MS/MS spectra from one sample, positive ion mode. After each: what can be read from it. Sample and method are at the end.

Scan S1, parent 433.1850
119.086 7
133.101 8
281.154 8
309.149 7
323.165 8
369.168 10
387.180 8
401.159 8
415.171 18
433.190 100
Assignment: Neutral losses: CH4O to 401.159, CH2O2 to 387.180. Low-mass fragments fit 133.101 C10H13+, 119.086 C9H11+. No formula scored well. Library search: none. Elutes at 393 s.

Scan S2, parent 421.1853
297.149 13 C19H21O3+
311.164 15 C20H23O3+
329.175 10 C20H25O4+ (C2H4O4 lost)
339.160 16 C21H23O4+ (CH6O4 lost)
343.154 10 C20H23O5+ (C2H6O3 lost)
357.171 22 C21H25O5+ (CH2O2 + H2O lost)
375.182 16
385.161 17
403.174 29 C22H27O7+ (H2O lost)
421.184 100 C22H29O8+ precursor
Assignment: Likely formula C22H28O8 ([M+H]+, ion C22H29O8+). (p = 0.86). Elutes at 395 s.
Ranked candidates for C22H28O8 [M+H]+: 10% CC1CC12C(=O)C1=C(C(=O)C2O)C2(C)CCCC(C)(CC(=O)O)C2C(O)C1OC=O | 90% not listed

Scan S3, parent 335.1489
229.122 30 C15H17O2+
243.138 33 C16H19O2+ (C2H4O4 lost)
271.133 38 C17H19O3+ (CH2O2 + H2O lost)
271.169 40
289.144 43 C17H21O4+ (CH2O2 lost)
289.180 25
299.165 27
317.138 46 C18H21O5+ (H2O lost)
317.175 61
335.148 100 C18H23O6+ precursor
Assignment: Likely formula C18H22O6 ([M+H]+, ion C18H23O6+). (p = 0.74). Elutes at 395 s.

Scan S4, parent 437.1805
107.086 16 C8H11+
121.101 14 C9H13+
171.117 15 C13H15+
355.192 17
373.162 16
373.204 15
401.151 17
401.204 17
419.164 23
437.179 100 C22H29O9+ precursor
Assignment: Ion formula probably C22H29O9+. (p = 0.60). Elutes at 395 s.
Ranked candidates for C22H28O9 [M+H]+: 20% holocanthone, CC(=O)OC1C(=O)OC2CC3C(C)=CC(=O)C(O)C3(C)C3C4(O)OCC23C1C(C)C4O | 80% not listed

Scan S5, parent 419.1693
173.096 7 C12H13O+
281.154 7 C19H21O2+
337.180 8
355.152 10
355.191 11
373.163 9
383.189 9
401.152 18
401.207 12
419.168 100 C22H27O8+ precursor
Assignment: Ion formula C22H27O8+; adduct and structure open. (p = 0.93). Elutes at 399 s.

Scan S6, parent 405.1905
281.154 13 C19H21O2+
295.170 13 C20H23O2+
299.164 16 C19H23O3+
323.165 20 C21H23O3+ (CH6O4 lost)
341.175 26 C21H25O4+ (CH2O2 + H2O lost)
359.186 25 C21H27O5+ (CH2O2 lost)
369.170 24 C22H25O5+ (2 H2O lost)
387.136 17
387.182 26
405.191 100 C22H29O7+ precursor
Assignment: Likely formula C22H28O7 ([M+H]+, ion C22H29O7+). (p = 0.83). Elutes at 400 s.

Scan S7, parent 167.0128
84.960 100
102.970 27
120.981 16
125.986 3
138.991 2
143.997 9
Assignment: Likely inorganic or metal-containing ion. (p = 0.80). Elutes at 400 s.

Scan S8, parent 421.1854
269.154 14 C18H21O2+
311.164 15 C20H23O3+
315.159 17 C19H23O4+
339.159 14 C21H23O4+ (CH6O4 lost)
343.154 15 C20H23O5+ (C2H6O3 lost)
357.170 26 C21H25O5+ (CH2O2 + H2O lost)
375.180 19 C21H27O6+ (CH2O2 lost)
385.161 20
403.173 33
421.184 100 C22H29O8+ precursor
Assignment: Likely formula C22H28O8 ([M+H]+, ion C22H29O8+). (p = 0.86). Elutes at 401 s.
Ranked candidates for C22H28O8 [M+H]+: 10% CC1CC12C(=O)C1=C(C(=O)C2O)C2(C)CCCC(C)(CC(=O)O)C2C(O)C1OC=O | 90% not listed

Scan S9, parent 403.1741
119.086 5 C9H11+
293.153 5 C20H21O2+
297.149 5 C19H21O3+
311.164 5 C20H23O3+ (C2H4O4 lost)
339.160 7 C21H23O4+ (CH2O2 + H2O lost)
341.174 6
357.167 7
385.162 11
385.208 6
403.174 100 C22H27O7+ precursor
Assignment: Ion formula C22H27O7+; adduct and structure open. A better scan would help confirm this. (p = 0.91). Elutes at 403 s.

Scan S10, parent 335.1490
229.123 22 C15H17O2+
243.138 28 C16H19O2+ (C2H4O4 lost)
271.133 34 C17H19O3+ (CH2O2 + H2O lost)
271.170 34
289.144 36 C17H21O4+ (CH2O2 lost)
289.180 23
299.164 24
317.139 40 C18H21O5+ (H2O lost)
317.175 42
335.148 100 C18H23O6+ precursor
Assignment: Likely formula C18H22O6 ([M+H]+, ion C18H23O6+). (p = 0.74). Elutes at 404 s.

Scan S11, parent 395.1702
271.133 41 C17H19O3+
285.149 37 C18H21O3+
289.142 34
313.143 35 C19H21O4+ (CH6O4 lost)
331.154 44 C19H23O5+ (CH2O2 + H2O lost)
331.191 30
349.164 32 C19H25O6+ (CH2O2 lost)
359.147 35
377.157 57
395.171 100 C20H27O8+ precursor
Assignment: Likely formula C20H26O8 ([M+H]+, ion C20H27O8+). (p = 0.94). Elutes at 405 s.

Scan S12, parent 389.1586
255.139 6
283.169 7
297.185 6
325.180 13
343.158 9
343.186 9
353.175 11
371.148 13 C19H24NaO6+ (H2O lost)
371.186 18
389.157 100 C19H26NaO7+ precursor
Assignment: Ion formula probably C19H26NaO7+. (p = 0.74). Elutes at 405 s.

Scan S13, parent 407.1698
187.112 12 C13H15O+
269.154 12 C18H21O2+
297.149 14 C19H21O3+
325.176 12
343.154 20 C20H23O5+ (CH2O2 + H2O lost)
343.191 17
361.165 18 C20H25O6+ (CH2O2 lost)
389.155 21
389.206 14
407.168 100 C21H27O8+ precursor
Assignment: Likely formula C21H26O8 ([M+H]+, ion C21H27O8+). (p = 0.83). Elutes at 406 s.

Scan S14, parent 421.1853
255.139 11 C17H19O2+
269.154 14 C18H21O2+
311.164 11 C20H23O3+
329.174 12 C20H25O4+ (C2H4O4 lost)
339.159 15 C21H23O4+ (CH6O4 lost)
343.155 14 C20H23O5+ (C2H6O3 lost)
357.170 20 C21H25O5+ (CH2O2 + H2O lost)
385.159 11
403.173 28
421.188 100 C22H29O8+ precursor
Assignment: Likely formula C22H28O8 ([M+H]+, ion C22H29O8+). (p = 0.85). Elutes at 407 s.
Ranked candidates for C22H28O8 [M+H]+: 10% CC1CC12C(=O)C1=C(C(=O)C2O)C2(C)CCCC(C)(CC(=O)O)C2C(O)C1OC=O | 90% not listed

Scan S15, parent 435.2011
107.086 25 C8H11+
109.065 27 C7H9O+
183.117 25 C14H15+
311.164 25 C20H23O3+
339.159 25 C21H23O4+ (C2H8O4 lost)
353.176 26 C22H25O4+ (CH6O4 lost)
371.184 39 C22H27O5+ (CH2O2 + H2O lost)
399.177 33
417.194 52
435.207 100 C23H31O8+ precursor
Assignment: Ion formula probably C23H31O8+. (p = 0.60). Elutes at 408 s.

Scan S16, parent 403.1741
135.081 5 C9H11O+
145.101 5 C11H13+
279.138 5 C19H19O2+
297.149 5 C19H21O3+
339.159 7 C21H23O4+ (CH2O2 + H2O lost)
339.193 6
357.169 8 C21H25O5+ (CH2O2 lost)
385.162 14
385.204 5
403.174 100 C22H27O7+ precursor
Assignment: Ion formula probably C22H27O7+. A better scan would help confirm this. (p = 0.89). Elutes at 408 s.

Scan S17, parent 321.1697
145.101 29 C11H13+
159.117 30 C12H15+
201.127 28 C14H17O+
215.143 34 C15H19O+
257.154 65 C17H21O2+ (CH2O2 + H2O lost)
261.150 34 C16H21O3+ (C2H4O2 lost)
275.165 55 C17H23O3+ (CH2O2 lost)
285.150 48 C18H21O3+ (2 H2O lost)
303.161 79
321.171 100 C18H25O5+ precursor
Assignment: Likely formula C18H24O5 ([M+H]+, ion C18H25O5+). (p = 0.90). Elutes at 411 s.

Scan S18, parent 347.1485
173.133 19 C13H17+
201.128 20 C14H17O+
283.170 33
287.164 18
301.144 18 C18H21O4+ (CH2O2 lost)
301.180 30
311.164 27
329.138 25 C19H21O5+ (H2O lost)
329.175 47
347.148 100 C19H23O6+ precursor
Assignment: Likely formula C19H22O6 ([M+H]+, ion C19H23O6+). (p = 0.92). Elutes at 411 s.

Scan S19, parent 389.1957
297.149 15 C19H21O3+ (C3H8O3 lost)
325.144 20 C20H21O4+ (C2H8O2 lost)
325.180 27 C21H25O3+ (CH2O2 + H2O lost)
329.176 16
343.154 15 C20H23O5+ (C2H6O lost)
343.191 22 C21H27O4+ (CH2O2 lost)
353.175 20 C22H25O4+ (2 H2O lost)
371.146 28
371.187 34
389.197 100 C22H29O6+ precursor
Assignment: Likely formula C22H28O6 ([M+H]+, ion C22H29O6+). (p = 0.74). Elutes at 412 s.

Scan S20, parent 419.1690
171.117 7 C13H15+
309.149 7 C20H21O3+
309.186 7
355.154 8 C21H23O5+ (CH2O2 + H2O lost)
355.192 11
373.202 7
383.187 9
401.152 14
401.204 11
419.168 100 C22H27O8+ precursor
Assignment: Ion formula probably C22H27O8+. A better scan would help confirm this. (p = 0.78). Elutes at 412 s.

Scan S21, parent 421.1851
173.096 14 C12H13O+
297.149 15 C19H21O3+
311.164 14 C20H23O3+
339.158 13
343.154 15 C20H23O5+ (C2H6O3 lost)
357.170 26 C21H25O5+ (CH2O2 + H2O lost)
375.179 14
385.161 18
403.173 24
421.185 100 C22H29O8+ precursor
Assignment: Likely formula C22H28O8 ([M+H]+, ion C22H29O8+). (p = 0.85). Elutes at 413 s.
Ranked candidates for C22H28O8 [M+H]+: 10% CC1CC12C(=O)C1=C(C(=O)C2O)C2(C)CCCC(C)(CC(=O)O)C2C(O)C1OC=O | 90% not listed

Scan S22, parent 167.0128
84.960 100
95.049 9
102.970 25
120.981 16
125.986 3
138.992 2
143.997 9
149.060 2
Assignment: Likely inorganic or metal-containing ion. (p = 0.80). Elutes at 414 s.

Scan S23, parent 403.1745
145.101 6 C11H13+
279.138 6 C19H19O2+
311.164 7 C20H23O3+ (C2H4O4 lost)
339.159 9 C21H23O4+ (CH2O2 + H2O lost)
339.197 7
343.154 6 C20H23O5+ (C2H4O2 lost)
357.169 8 C21H25O5+ (CH2O2 lost)
367.191 6
385.163 14
403.174 100 C22H27O7+ precursor
Assignment: Ion formula C22H27O7+; adduct and structure open. A better scan would help confirm this. (p = 0.96). Elutes at 415 s.

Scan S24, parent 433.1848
107.086 6 C8H11+
121.101 7 C9H13+
309.185 6 C21H25O2+
341.175 6 C21H25O4+ (C2H4O4 lost)
369.165 7
369.211 8
401.159 8 C22H25O7+ (CH4O lost)
415.167 15
415.214 11
433.188 100 C23H29O8+ precursor
Assignment: Likely formula C23H28O8 ([M+H]+, ion C23H29O8+). A better scan would help confirm this. (p = 0.78). Elutes at 416 s.
Ranked candidates for C23H28O8 [M+H]+: 38% CC1(C)OC(=O)C=CC2(C)C1CC(=O)C1(C)C2CCC2(C)C(C(=O)O)OC(=O)C3OC321 | 62% not listed

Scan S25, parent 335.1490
159.117 26 C12H15+
243.138 38 C16H19O2+ (C2H4O4 lost)
271.134 34 C17H19O3+ (CH2O2 + H2O lost)
271.170 45
289.144 31 C17H21O4+ (CH2O2 lost)
289.180 39
299.164 40
317.138 46 C18H21O5+ (H2O lost)
317.175 68
335.148 100 C18H23O6+ precursor
Assignment: Likely formula C18H22O6 ([M+H]+, ion C18H23O6+). (p = 0.73). Elutes at 418 s.

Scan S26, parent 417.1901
107.086 5 C8H11+
145.101 6 C11H13+
157.101 6 C12H13+
199.111 6 C14H15O+
293.154 6 C20H21O2+
353.175 12 C22H25O4+ (CH2O2 + H2O lost)
371.184 8
373.163 7
399.179 15
417.190 100 C23H29O7+ precursor
Assignment: Ion formula C23H29O7+; adduct and structure open. A better scan would help confirm this. (p = 0.92). Elutes at 419 s.

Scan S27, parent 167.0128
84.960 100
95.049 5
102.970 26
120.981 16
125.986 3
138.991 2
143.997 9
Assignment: Likely inorganic or metal-containing ion. (p = 0.80). Elutes at 420 s.

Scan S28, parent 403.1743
269.154 5 C18H21O2+
339.159 7 C21H23O4+ (CH2O2 + H2O lost)
339.196 6
341.174 5
357.169 9 C21H25O5+ (CH2O2 lost)
357.207 5
367.151 6
385.162 15
385.205 8
403.173 100 C22H27O7+ precursor
Assignment: Ion formula probably C22H27O7+. A better scan would help confirm this. (p = 0.86). Elutes at 422 s.

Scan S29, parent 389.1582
157.101 7 C12H13+
241.123 7 C16H17O2+
297.186 7
325.180 12
343.153 7
343.192 11
353.176 7
371.143 8
371.188 15
389.158 100 C19H26NaO7+ precursor
Assignment: Ion formula probably C19H26NaO7+. (p = 0.74). Elutes at 422 s.

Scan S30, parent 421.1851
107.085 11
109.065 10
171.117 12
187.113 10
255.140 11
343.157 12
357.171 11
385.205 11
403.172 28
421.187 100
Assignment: Ion formula probably C22H29O8+. Elutes at 425 s.

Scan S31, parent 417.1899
119.085 7 C9H11+
325.180 7 C21H25O3+ (C2H4O4 lost)
335.201 8
339.160 6 C21H23O4+ (C2H6O3 lost)
353.175 11 C22H25O4+ (CH2O2 + H2O lost)
353.212 7
371.182 10
399.178 16
399.219 7
417.190 100 C23H29O7+ precursor
Assignment: Ion formula C23H29O7+; adduct and structure open. A better scan would help confirm this. (p = 0.94). Elutes at 426 s.

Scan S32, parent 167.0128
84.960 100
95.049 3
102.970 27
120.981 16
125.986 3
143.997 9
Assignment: Likely inorganic or metal-containing ion. (p = 0.80). Elutes at 426 s.

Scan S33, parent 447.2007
81.070 52 C6H9+
83.049 52 C5H7O+
95.085 60 C7H11+
121.101 76 C9H13+
145.101 60 C11H13+
199.111 52 C14H15O+
383.184 54
383.222 55
411.178 58
429.185 100
Assignment: Ion formula probably C24H31O8+. (p = 0.60). Elutes at 427 s.

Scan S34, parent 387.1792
107.086 5 C8H11+
171.117 5 C13H15+
173.097 5 C12H13O+
239.144 5 C17H19O+
323.165 5 C21H23O3+ (CH2O2 + H2O lost)
341.175 7 C21H25O4+ (CH2O2 lost)
351.160 4 C22H23O4+ (2 H2O lost)
369.171 9 C22H25O5+ (H2O lost)
369.207 5
387.179 100 C22H27O6+ precursor
Assignment: Ion formula C22H27O6+; adduct and structure open. A better scan would help confirm this. (p = 0.92). Elutes at 430 s.

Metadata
Source given for the study: environmental samples
MS platform: Q Exactive
Study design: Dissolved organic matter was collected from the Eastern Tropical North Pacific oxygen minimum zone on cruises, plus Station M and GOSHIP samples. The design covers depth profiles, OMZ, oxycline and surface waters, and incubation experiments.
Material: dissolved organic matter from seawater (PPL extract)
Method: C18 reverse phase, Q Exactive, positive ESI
Extract: solid phase extraction (PPL), methanol
Study: Lab ETNP 2017 and 2018
